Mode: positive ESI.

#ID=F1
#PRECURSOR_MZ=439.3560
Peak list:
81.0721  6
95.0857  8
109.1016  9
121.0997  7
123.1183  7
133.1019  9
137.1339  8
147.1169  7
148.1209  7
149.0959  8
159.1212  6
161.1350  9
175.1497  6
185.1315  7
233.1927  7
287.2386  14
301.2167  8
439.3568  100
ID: Ion formula C30H47O2+; adduct and structure open. It comes off at 579 s.

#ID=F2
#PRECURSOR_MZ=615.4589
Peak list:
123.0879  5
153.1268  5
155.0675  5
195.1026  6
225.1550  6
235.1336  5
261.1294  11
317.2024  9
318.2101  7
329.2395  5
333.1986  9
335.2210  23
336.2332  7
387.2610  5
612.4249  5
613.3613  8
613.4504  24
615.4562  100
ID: Best ion formula, uncertain: C36H64NaO6+. This scan alone may not settle the call. It comes off at 579 s.

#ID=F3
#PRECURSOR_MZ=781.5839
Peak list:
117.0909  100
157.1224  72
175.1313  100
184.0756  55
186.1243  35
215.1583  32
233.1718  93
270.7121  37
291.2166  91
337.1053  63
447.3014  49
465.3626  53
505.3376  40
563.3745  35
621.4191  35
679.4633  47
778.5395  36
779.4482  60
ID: By mass alone: 157.1224 C9H17O2+, 117.0909 C6H13O2+. Formula: undetermined. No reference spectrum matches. It comes off at 581 s.

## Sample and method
Sample origin: Homo sapiens
Acquired on: maXis
Study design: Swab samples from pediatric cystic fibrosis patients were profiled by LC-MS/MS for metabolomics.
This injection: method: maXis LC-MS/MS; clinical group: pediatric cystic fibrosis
Dataset: Pediatric CF samples
Tags: Cystic fibrosis, pediatric
